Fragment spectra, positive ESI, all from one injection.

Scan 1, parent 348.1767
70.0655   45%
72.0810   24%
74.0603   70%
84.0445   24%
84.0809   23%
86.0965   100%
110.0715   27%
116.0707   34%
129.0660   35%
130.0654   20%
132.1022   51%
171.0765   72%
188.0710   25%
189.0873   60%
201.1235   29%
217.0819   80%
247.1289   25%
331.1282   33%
[M+H]+ of C14H25N3O7; a weak lead is Thr-Asp-Ile, CCC(C)C(NC(=O)C(CC(=O)O)NC(=O)C(N)C(C)O)C(=O)O or something close to it. Class: Polypeptides. It comes off at 57 s.
Possible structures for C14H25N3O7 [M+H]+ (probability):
- Thr-Asp-Ile, CCC(C)C(NC(=O)C(CC(=O)O)NC(=O)C(N)C(C)O)C(=O)O (0.29)
- Thr-Asp-Leu, CC(C)CC(NC(=O)C(CC(=O)O)NC(=O)C(N)C(C)O)C(=O)O (0.10)
- none of these (0.61)
Peak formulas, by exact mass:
- 247.1289: C10H19N2O5+ loss of C4H7NO2
- 217.0819: C8H13N2O5+ loss of C6H13NO2
- 201.1235: C9H17N2O3+ loss of C5H9NO4
- 189.0873: C7H13N2O4+ loss of C7H13NO3
- 188.0710: C11H10NO2+ loss of C3H16N2O5
- 171.0765: C7H11N2O3+ loss of C7H15NO4
- 132.1022: C6H14NO2+
- 130.0654: C9H8N+
- 129.0660: C5H9N2O2+
- 116.0707: C5H10NO2+
- 110.0715: C5H8N3+
- 86.0965: C5H12N+
- 84.0809: C5H10N+
- 84.0445: C4H6NO+
- 74.0603: C3H8NO+
- 72.0810: C4H10N+
- 70.0655: C4H8N+

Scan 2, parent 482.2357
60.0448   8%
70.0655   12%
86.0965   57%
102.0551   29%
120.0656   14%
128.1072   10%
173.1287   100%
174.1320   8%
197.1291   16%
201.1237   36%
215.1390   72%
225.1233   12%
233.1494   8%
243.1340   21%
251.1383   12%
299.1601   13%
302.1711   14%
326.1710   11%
Tentative composition C19H36N3O11+. It comes off at 58 s.
Peak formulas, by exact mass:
- 302.1711: C13H24N3O5+ loss of C6H12O6
- 299.1601: C14H23N2O5+ loss of C5H13NO6
- 251.1383: C13H19N2O3+
- 243.1340: C11H19N2O4+
- 233.1494: C10H21N2O4+
- 225.1233: C11H17N2O3+
- 215.1390: C10H19N2O3+
- 201.1237: C9H17N2O3+
- 197.1291: C10H17N2O2+
- 173.1287: C8H17N2O2+
- 128.1072: C7H14NO+
- 120.0656: C4H10NO3+
- 102.0551: C4H8NO2+
- 86.0965: C5H12N+
- 70.0655: C4H8N+
- 60.0448: C2H6NO+

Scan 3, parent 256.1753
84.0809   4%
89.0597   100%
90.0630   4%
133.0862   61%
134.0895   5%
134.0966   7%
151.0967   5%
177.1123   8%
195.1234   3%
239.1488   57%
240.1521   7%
Likely pentaethylene glycol, OCCOCCOCCOCCOCCO (C10H22O6, [M+NH4]+). Class: Organooxygen compounds. It comes off at 58 s.
Possible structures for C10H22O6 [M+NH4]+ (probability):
- pentaethylene glycol, OCCOCCOCCOCCOCCO (0.90)
- none of these (0.10)
Peak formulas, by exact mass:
- 239.1488: C10H23O6+ loss of NH3
- 177.1123: C8H17O4+ from *CCOCCOCCOCCO
- 151.0967: C6H15O4+ from *OCCOCCOCCO
- 133.0862: C6H13O3+ from *CCOCCOCCO
- 89.0597: C4H9O2+ from *CCOCCO

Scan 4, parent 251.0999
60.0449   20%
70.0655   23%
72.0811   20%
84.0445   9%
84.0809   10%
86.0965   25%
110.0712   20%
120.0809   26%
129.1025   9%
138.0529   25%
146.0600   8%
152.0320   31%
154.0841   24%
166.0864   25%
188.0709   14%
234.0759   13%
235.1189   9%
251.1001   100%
Likely formula C10H16N2O4 ([M+Na]+, ion C10H16N2NaO4+). Class: Carboxylic acids and derivatives. This scan alone may not settle the call. It comes off at 59 s.
Peak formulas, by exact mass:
- 251.1001: C10H16N2NaO4+ precursor
- 166.0864: C9H12NO2+ loss of CH4NNaO2
- 154.0841: C6H13NNaO2+ loss of C4H3NO2
- 152.0320: C5H7NNaO3+ loss of C5H9NO
- 146.0600: C9H8NO+ loss of CH8NNaO3
- 138.0529: C5H9NNaO2+ loss of C5H7NO2
- 129.1025: C6H13N2O+ loss of C4H3NaO3
- 120.0809: C8H10N+ loss of C2H6NNaO4
- 86.0965: C5H12N+ loss of C5H4NNaO4
- 84.0809: C5H10N+ loss of C5H6NNaO4
- 84.0445: C4H6NO+ loss of C6H10NNaO3
- 72.0811: C4H10N+ loss of C6H6NNaO4
- 70.0655: C4H8N+ loss of C6H8NNaO4
- 60.0449: C2H6NO+ loss of C8H10NNaO3

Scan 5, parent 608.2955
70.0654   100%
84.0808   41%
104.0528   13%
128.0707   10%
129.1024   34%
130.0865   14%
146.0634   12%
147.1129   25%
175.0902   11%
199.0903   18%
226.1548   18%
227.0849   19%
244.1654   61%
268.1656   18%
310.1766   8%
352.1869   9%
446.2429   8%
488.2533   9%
Likely formula C25H45N5O10S ([M+H]+, ion C25H46N5O10S+). It comes off at 59 s.
Possible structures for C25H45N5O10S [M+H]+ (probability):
- CSCCC(NCC(=O)C(O)C(O)C(O)CO)C(=O)NC(C)C(=O)N1CCCC1C(=O)NC(CCCCN)C(=O)O (in silico) (0.10)
- none of these (0.90)
Peak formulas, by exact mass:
- 352.1869: C17H26N3O5+
- 310.1766: C15H24N3O4+
- 268.1656: C13H22N3O3+
- 244.1654: C11H22N3O3+
- 226.1548: C11H20N3O2+
- 199.0903: C9H15N2OS+
- 175.0902: C7H15N2OS+
- 147.1129: C6H15N2O2+
- 146.0634: C6H12NOS+
- 130.0865: C6H12NO2+
- 129.1024: C6H13N2O+
- 128.0707: C6H10NO2+
- 104.0528: C4H10NS+
- 84.0808: C5H10N+
- 70.0654: C4H8N+

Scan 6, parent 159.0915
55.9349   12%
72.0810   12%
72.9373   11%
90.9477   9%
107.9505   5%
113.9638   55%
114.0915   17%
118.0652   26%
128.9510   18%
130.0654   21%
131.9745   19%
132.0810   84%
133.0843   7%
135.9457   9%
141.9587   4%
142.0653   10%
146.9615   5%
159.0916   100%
Tentative composition C10H11N2+. It comes off at 61 s.

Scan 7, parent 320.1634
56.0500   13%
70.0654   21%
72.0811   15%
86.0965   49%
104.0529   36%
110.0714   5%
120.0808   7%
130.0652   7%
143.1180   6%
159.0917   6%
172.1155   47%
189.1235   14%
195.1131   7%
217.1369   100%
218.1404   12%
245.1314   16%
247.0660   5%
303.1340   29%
[M+H]+ of C13H25N3O4S; a weak lead is Met-Leu-Gly, CSCCC(N)C(=O)NC(CC(C)C)C(=O)NCC(=O)O or something close to it. Class: Carboxylic acids and derivatives. It comes off at 63 s.
Possible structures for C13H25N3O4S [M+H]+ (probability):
- Met-Leu-Gly, CSCCC(N)C(=O)NC(CC(C)C)C(=O)NCC(=O)O (0.18)
- Met-Ile-Gly, CCC(C)C(NC(=O)C(N)CCSC)C(=O)NCC(=O)O (0.11)
- none of these (0.71)
Peak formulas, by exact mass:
- 245.1314: C11H21N2O2S+ loss of C2H5NO2
- 217.1369: C10H21N2OS+ loss of C3H5NO3
- 195.1131: C10H15N2O2+ loss of C3H11NO2S
- 189.1235: C8H17N2O3+ loss of C5H9NOS
- 172.1155: C9H18NS+ loss of C4H8N2O4
- 159.0917: C10H11N2+ loss of C3H15NO4S
- 143.1180: C7H15N2O+ loss of C6H11NO3S
- 130.0652: C9H8N+ loss of C4H18N2O4S
- 120.0808: C8H10N+
- 110.0714: C5H8N3+
- 104.0529: C4H10NS+
- 86.0965: C5H12N+
- 72.0811: C4H10N+
- 70.0654: C4H8N+
- 56.0500: C3H6N+

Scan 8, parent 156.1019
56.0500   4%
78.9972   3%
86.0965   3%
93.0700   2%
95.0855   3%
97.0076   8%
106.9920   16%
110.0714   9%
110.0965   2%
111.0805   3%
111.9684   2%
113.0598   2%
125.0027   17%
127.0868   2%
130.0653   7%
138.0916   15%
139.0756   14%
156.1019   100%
The ion is C8H14NO2+. It comes off at 63 s.

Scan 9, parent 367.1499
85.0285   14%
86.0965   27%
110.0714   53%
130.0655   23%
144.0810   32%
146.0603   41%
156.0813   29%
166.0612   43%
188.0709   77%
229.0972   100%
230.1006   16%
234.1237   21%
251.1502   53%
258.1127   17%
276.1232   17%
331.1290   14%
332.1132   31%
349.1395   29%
Likely 1-beta-D-Glucopyranosyl-L-tryptophan, NC(Cc1cn(C2OC(CO)C(O)C(O)C2O)c2ccccc12)C(=O)O or a close isomer (C17H22N2O7, [M+H]+). It comes off at 64 s.
Possible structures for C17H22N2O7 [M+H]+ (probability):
- 1-beta-D-Glucopyranosyl-L-tryptophan, NC(Cc1cn(C2OC(CO)C(O)C(O)C2O)c2ccccc12)C(=O)O (0.37)
- Tryptophan 2-C-mannoside, NC(Cc1c(C2OC(CO)C(O)C(O)C2O)[nH]c2ccccc12)C(=O)O (0.05)
- none of these (0.58)
Peak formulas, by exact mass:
- 349.1395: C17H21N2O6+ loss of H2O
- 332.1132: C17H18NO6+ loss of H2O + NH3
- 331.1290: C17H19N2O5+ loss of 2 H2O
- 276.1232: C15H18NO4+ loss of C2H5NO3
- 258.1127: C15H16NO3+ loss of C2H7NO4
- 229.0972: C13H13N2O2+ loss of C4H10O5
- 188.0709: C11H10NO2+ loss of C6H13NO5
- 156.0813: C11H10N+
- 146.0603: C9H8NO+
- 144.0810: C10H10N+
- 130.0655: C9H8N+
- 86.0965: C5H12N+
- 85.0285: C4H5O2+

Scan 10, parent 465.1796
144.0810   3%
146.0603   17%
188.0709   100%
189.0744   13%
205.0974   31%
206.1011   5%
Tentative composition C21H29N4O6S+. It comes off at 65 s.
Possible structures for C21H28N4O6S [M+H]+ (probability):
- CSCCC(NC(=O)C(N)CCC(=O)O)C(=O)NC(Cc1c[nH]c2ccccc12)C(=O)O (0.15)
- CSCCC(N)C(=O)NC(CCC(=O)O)C(=O)NC(Cc1c[nH]c2ccccc12)C(=O)O (0.10)
- none of these (0.75)
Peak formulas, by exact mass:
- 205.0974: C11H13N2O2+
- 188.0709: C11H10NO2+
- 146.0603: C9H8NO+

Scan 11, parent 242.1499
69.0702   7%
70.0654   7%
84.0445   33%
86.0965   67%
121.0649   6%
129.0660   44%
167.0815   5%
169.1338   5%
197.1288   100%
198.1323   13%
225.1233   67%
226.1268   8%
[M+H]+ of C11H19N3O3; a weak lead is CC(C)CC1NC(=O)C(CCC(N)=O)NC1=O or something close to it. Class: Carboxylic acids and derivatives. It comes off at 65 s.
Possible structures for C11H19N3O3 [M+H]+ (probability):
- CC(C)CC1NC(=O)C(CCC(N)=O)NC1=O (0.63)
- 3-(5-butan-2-yl-3,6-dioxopiperazin-2-yl)propanamide, CCC(C)C1NC(=O)C(CCC(N)=O)NC1=O (in silico) (0.03)
- none of these (0.34)
Peak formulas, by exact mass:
- 225.1233: C11H17N2O3+ loss of NH3
- 197.1288: C10H17N2O2+ loss of CH3NO
- 169.1338: C9H17N2O+ loss of C2H3NO2
- 167.0815: C8H11N2O2+ loss of C3H9NO
- 129.0660: C5H9N2O2+ loss of C6H11NO
- 121.0649: C8H9O+ loss of C3H11N3O2
- 86.0965: C5H12N+ loss of C6H8N2O3
- 84.0445: C4H6NO+ loss of C7H14N2O2
- 70.0654: C4H8N+ loss of C7H12N2O3
- 69.0702: C5H9+ loss of C6H11N3O3

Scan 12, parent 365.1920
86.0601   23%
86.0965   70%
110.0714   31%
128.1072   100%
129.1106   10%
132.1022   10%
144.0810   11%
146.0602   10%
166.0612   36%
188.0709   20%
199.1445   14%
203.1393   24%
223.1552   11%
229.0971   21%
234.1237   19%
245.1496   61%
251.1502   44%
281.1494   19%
Likely formula C15H28N2O8 ([M+H]+, ion C15H29N2O8+). Class: Carboxylic acids and derivatives. This scan alone may not settle the call. It comes off at 65 s.
Peak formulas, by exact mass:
- 281.1494: C14H21N2O4+ loss of CH8O4
- 245.1496: C11H21N2O4+ loss of C4H8O4
- 203.1393: C9H19N2O3+ loss of C6H10O5
- 199.1445: C10H19N2O2+ loss of C5H10O6
- 188.0709: C11H10NO2+ loss of C4H19NO6
- 146.0602: C9H8NO+
- 144.0810: C10H10N+
- 132.1022: C6H14NO2+
- 128.1072: C7H14NO+
- 86.0965: C5H12N+
- 86.0601: C4H8NO+

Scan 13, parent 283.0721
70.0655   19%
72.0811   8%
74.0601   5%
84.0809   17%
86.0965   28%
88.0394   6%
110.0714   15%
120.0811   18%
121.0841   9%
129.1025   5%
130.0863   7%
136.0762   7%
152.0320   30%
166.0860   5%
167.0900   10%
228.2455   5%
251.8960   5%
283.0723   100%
[M+Na]+ of C10H16N2O4S; a weak lead is PyroGlu-Met, CSCCC(NC(=O)C1CCC(=O)N1)C(=O)O or something close to it. Another ion of the same compound would help confirm this. It comes off at 66 s.
Peak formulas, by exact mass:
- 283.0723: C10H16N2NaO4S+ precursor
- 166.0860: C9H12NO2+ loss of CH4NNaO2S
- 152.0320: C5H7NNaO3+ loss of C5H9NOS
- 136.0762: C8H10NO+ loss of C2H6NNaO3S
- 130.0863: C6H12NO2+ loss of C4H4NNaO2S
- 129.1025: C6H13N2O+ loss of C4H3NaO3S
- 120.0811: C8H10N+ loss of C2H6NNaO4S
- 88.0394: C3H6NO2+ loss of C7H10NNaO2S
- 86.0965: C5H12N+ loss of C5H4NNaO4S
- 84.0809: C5H10N+ loss of C5H6NNaO4S
- 74.0601: C3H8NO+
- 72.0811: C4H10N+
- 70.0655: C4H8N+

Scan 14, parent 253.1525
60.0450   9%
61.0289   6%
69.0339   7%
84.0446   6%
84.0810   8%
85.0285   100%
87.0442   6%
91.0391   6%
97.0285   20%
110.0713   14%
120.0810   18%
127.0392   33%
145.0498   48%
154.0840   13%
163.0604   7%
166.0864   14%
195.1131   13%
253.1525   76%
Low-mass fragments fit 91.0391 C3H7O3+, 87.0442 C4H7O2+, 85.0285 C4H5O2+, 84.0810 C5H10N+, 84.0446 C4H6NO+, 69.0339 C4H5O+, 61.0289 C2H5O2+, 60.0450 C2H6NO+. It comes off at 67 s.

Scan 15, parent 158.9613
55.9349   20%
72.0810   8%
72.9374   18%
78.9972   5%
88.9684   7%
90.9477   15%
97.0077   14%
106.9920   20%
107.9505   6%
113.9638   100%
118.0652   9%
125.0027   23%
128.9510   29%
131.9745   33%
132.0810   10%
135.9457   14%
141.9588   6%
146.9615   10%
Likely inorganic or metal-containing ion. It comes off at 67 s.

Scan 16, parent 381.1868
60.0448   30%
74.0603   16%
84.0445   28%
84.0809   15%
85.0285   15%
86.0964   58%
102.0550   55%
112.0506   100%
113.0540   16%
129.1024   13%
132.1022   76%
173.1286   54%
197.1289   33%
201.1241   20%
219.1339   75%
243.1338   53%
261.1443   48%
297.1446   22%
Likely formula C15H28N2O9 ([M+H]+, ion C15H29N2O9+). Class: Carboxylic acids and derivatives. It comes off at 68 s.
Peak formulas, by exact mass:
- 297.1446: C14H21N2O5+ loss of CH8O4
- 261.1443: C11H21N2O5+ loss of C4H8O4
- 243.1338: C11H19N2O4+ loss of C4H10O5
- 219.1339: C9H19N2O4+ loss of C6H10O5
- 201.1241: C9H17N2O3+ loss of C6H12O6
- 197.1289: C10H17N2O2+ loss of C5H12O7
- 173.1286: C8H17N2O2+
- 132.1022: C6H14NO2+
- 129.1024: C6H13N2O+
- 102.0550: C4H8NO2+
- 86.0964: C5H12N+
- 85.0285: C4H5O2+
- 84.0809: C5H10N+
- 84.0445: C4H6NO+
- 74.0603: C3H8NO+
- 60.0448: C2H6NO+

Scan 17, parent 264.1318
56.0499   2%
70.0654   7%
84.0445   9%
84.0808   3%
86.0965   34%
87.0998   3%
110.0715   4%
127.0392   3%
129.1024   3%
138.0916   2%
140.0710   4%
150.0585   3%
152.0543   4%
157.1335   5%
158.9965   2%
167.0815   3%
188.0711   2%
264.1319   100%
Likely formula C11H19N3O3 ([M+Na]+, ion C11H19N3NaO3+). Class: Carboxylic acids and derivatives. Another ion of the same compound would help confirm this. It comes off at 69 s.
Peak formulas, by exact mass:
- 264.1319: C11H19N3NaO3+ precursor
- 167.0815: C8H11N2O2+ loss of C3H8NNaO
- 157.1335: C8H17N2O+ loss of C3H2NNaO2
- 140.0710: C7H10NO2+ loss of C4H9N2NaO
- 138.0916: C8H12NO+ loss of C3H7N2NaO2
- 129.1024: C6H13N2O+ loss of C5H6NNaO2
- 127.0392: C6H7O3+ loss of C5H12N3Na
- 110.0715: C5H8N3+ loss of C6H11NaO3
- 86.0965: C5H12N+ loss of C6H7N2NaO3
- 84.0808: C5H10N+ loss of C6H9N2NaO3
- 84.0445: C4H6NO+ loss of C7H13N2NaO2
- 70.0654: C4H8N+ loss of C7H11N2NaO3
- 56.0499: C3H6N+

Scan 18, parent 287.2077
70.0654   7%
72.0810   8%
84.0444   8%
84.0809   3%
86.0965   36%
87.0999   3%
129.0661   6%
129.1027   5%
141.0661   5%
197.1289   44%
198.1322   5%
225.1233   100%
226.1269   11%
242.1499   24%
Mass differences fit C2H7N to 242.1499. Low-mass fragments fit 129.1027 C6H13N2O+, 129.0661 C5H9N2O2+, 86.0965 C5H12N+, 84.0444 C4H6NO+, 72.0810 C4H10N+, 70.0654 C4H8N+. Formula candidates: C13H27N4O3+ (69% of fragment height). It comes off at 69 s.

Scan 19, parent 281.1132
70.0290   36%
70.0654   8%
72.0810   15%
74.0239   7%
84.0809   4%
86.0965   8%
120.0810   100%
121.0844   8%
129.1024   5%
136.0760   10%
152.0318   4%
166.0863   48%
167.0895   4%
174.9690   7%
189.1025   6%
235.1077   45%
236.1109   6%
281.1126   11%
Likely Asp-Phe, NC(CC(=O)O)C(=O)NC(Cc1ccccc1)C(=O)O or a close isomer (C13H16N2O5, [M+H]+). Class: Carboxylic acids and derivatives. It comes off at 70 s.
Possible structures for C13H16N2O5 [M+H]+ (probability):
- Asp-Phe, NC(CC(=O)O)C(=O)NC(Cc1ccccc1)C(=O)O (0.71)
- beta-aspartyl-phenylalanine, NC(CC(=O)NC(Cc1ccccc1)C(=O)O)C(=O)O (0.09)
- none of these (0.20)
Peak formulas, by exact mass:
- 281.1126: C13H17N2O5+ precursor
- 235.1077: C12H15N2O3+ loss of CH2O2
- 189.1025: C11H13N2O+ loss of C2H4O4
- 166.0863: C9H12NO2+ loss of C4H5NO3
- 136.0760: C8H10NO+ loss of C5H7NO4
- 129.1024: C6H13N2O+ loss of C7H4O4
- 120.0810: C8H10N+ loss of C5H7NO5
- 86.0965: C5H12N+ loss of C8H5NO5
- 84.0809: C5H10N+ loss of C8H7NO5
- 74.0239: C2H4NO2+
- 72.0810: C4H10N+
- 70.0654: C4H8N+
- 70.0290: C3H4NO+

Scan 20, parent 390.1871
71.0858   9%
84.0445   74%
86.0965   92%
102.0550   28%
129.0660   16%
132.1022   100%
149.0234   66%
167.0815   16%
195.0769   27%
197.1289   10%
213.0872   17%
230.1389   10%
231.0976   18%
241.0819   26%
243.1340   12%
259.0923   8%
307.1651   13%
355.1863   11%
[M+H]+ of C16H27N3O8; a weak lead is Glu-Glu-Leu, CC(C)CC(NC(=O)C(CCC(=O)O)NC(=O)C(N)CCC(=O)O)C(=O)O or something close to it. Class: Polypeptides. It comes off at 72 s.
Possible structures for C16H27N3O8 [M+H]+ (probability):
- Glu-Glu-Leu, CC(C)CC(NC(=O)C(CCC(=O)O)NC(=O)C(N)CCC(=O)O)C(=O)O (0.34)
- Glu-Glu-Ile, CCC(C)C(NC(=O)C(CCC(=O)O)NC(=O)C(N)CCC(=O)O)C(=O)O (0.10)
- none of these (0.56)
Peak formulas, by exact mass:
- 259.0923: C10H15N2O6+ loss of C6H13NO2
- 243.1340: C11H19N2O4+ loss of C5H9NO4
- 241.0819: C10H13N2O5+ loss of C6H15NO3
- 231.0976: C9H15N2O5+ loss of C7H13NO3
- 230.1389: C11H20NO4+ loss of C5H8N2O4
- 213.0872: C9H13N2O4+ loss of C7H15NO4
- 197.1289: C10H17N2O2+ loss of C6H11NO6
- 195.0769: C9H11N2O3+ loss of C7H17NO5
- 167.0815: C8H11N2O2+
- 149.0234: C8H5O3+
- 132.1022: C6H14NO2+
- 129.0660: C5H9N2O2+
- 102.0550: C4H8NO2+
- 86.0965: C5H12N+
- 84.0445: C4H6NO+
- 71.0858: C5H11+

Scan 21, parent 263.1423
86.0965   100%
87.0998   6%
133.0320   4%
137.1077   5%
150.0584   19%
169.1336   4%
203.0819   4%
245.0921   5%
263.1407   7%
Likely Leu-met, CSCCC(NC(=O)C(N)CC(C)C)C(=O)O or a close isomer (C11H22N2O3S, [M+H]+). Class: Carboxylic acids and derivatives. It comes off at 73 s.
Possible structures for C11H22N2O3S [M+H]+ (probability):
- Leu-met, CSCCC(NC(=O)C(N)CC(C)C)C(=O)O (0.39)
- H-Ile-Met-OH, CCC(C)C(N)C(=O)NC(CCSC)C(=O)O (0.06)
- none of these (0.55)
Peak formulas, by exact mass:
- 263.1407: C11H23N2O3S+ precursor
- 150.0584: C5H12NO2S+ loss of C6H11NO
- 137.1077: C8H13N2+ loss of C3H10O3S
- 86.0965: C5H12N+ loss of C6H11NO3S

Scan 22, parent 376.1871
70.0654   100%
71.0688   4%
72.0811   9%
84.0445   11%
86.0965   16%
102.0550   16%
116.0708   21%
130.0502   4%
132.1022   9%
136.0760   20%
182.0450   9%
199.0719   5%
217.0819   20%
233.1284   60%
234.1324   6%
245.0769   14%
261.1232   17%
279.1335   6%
[M+H]+ of C19H25N3O5; a weak lead is Pro-Tyr-Pro, O=C(NC(Cc1ccc(O)cc1)C(=O)N1CCCC1C(=O)O)C1CCCN1 or something close to it. It comes off at 73 s.
Possible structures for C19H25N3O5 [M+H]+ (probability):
- Pro-Tyr-Pro, O=C(NC(Cc1ccc(O)cc1)C(=O)N1CCCC1C(=O)O)C1CCCN1 (0.66)
- none of these (0.34)
Peak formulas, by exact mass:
- 279.1335: C14H19N2O4+ loss of C5H7NO
- 261.1232: C14H17N2O3+ loss of C5H9NO2
- 233.1284: C13H17N2O2+ loss of C6H9NO3
- 217.0819: C8H13N2O5+ loss of C11H13N
- 199.0719: C8H11N2O4+ loss of C11H15NO
- 182.0450: C8H8NO4+ loss of C11H18N2O
- 136.0760: C8H10NO+
- 132.1022: C6H14NO2+
- 130.0502: C5H8NO3+
- 116.0708: C5H10NO2+
- 102.0550: C4H8NO2+
- 86.0965: C5H12N+
- 84.0445: C4H6NO+
- 72.0811: C4H10N+
- 70.0654: C4H8N+

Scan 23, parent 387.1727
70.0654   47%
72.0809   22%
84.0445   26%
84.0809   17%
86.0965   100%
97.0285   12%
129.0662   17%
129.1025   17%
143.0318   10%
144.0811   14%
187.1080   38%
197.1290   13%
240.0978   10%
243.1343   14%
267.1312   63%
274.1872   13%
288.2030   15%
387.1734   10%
Tentative composition C15H28N2NaO8+. Another ion of the same compound would help confirm this. It comes off at 74 s.
Peak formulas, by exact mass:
- 387.1734: C15H28N2NaO8+ precursor
- 267.1312: C11H20N2NaO4+ loss of C4H8O4
- 243.1343: C11H19N2O4+ loss of C4H9NaO4
- 197.1290: C10H17N2O2+ loss of C5H11NaO6
- 187.1080: C8H15N2O3+
- 144.0811: C10H10N+
- 143.0318: C4H8NaO4+
- 129.1025: C6H13N2O+
- 129.0662: C5H9N2O2+
- 97.0285: C5H5O2+
- 86.0965: C5H12N+
- 84.0809: C5H10N+
- 84.0445: C4H6NO+
- 72.0809: C4H10N+
- 70.0654: C4H8N+

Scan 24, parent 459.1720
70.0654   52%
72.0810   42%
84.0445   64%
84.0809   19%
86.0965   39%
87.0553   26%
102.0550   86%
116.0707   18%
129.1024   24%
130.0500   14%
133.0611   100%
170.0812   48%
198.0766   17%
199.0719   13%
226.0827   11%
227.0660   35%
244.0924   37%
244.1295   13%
Tentative composition C18H27N4O10+. It comes off at 74 s.
Peak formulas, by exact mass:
- 244.1295: C10H18N3O4+
- 244.0924: C9H14N3O5+
- 227.0660: C9H11N2O5+
- 226.0827: C9H12N3O4+
- 199.0719: C8H11N2O4+
- 198.0766: C9H12NO4+
- 170.0812: C8H12NO3+
- 133.0611: C4H9N2O3+
- 130.0500: C5H8NO3+
- 129.1024: C6H13N2O+
- 116.0707: C5H10NO2+
- 102.0550: C4H8NO2+
- 87.0553: C3H7N2O+
- 86.0965: C5H12N+
- 84.0809: C5H10N+
- 84.0445: C4H6NO+
- 72.0810: C4H10N+
- 70.0654: C4H8N+

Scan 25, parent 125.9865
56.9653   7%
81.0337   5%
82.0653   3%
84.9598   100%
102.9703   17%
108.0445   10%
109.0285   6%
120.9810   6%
Reads as calcium adduct ion (CaC3H4NO2+). It comes off at 76 s.

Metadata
Acquired on: Q Exactive
Study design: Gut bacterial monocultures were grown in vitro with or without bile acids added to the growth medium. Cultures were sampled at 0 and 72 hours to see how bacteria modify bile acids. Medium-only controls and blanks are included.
Sample metadata: run type: blank
Study: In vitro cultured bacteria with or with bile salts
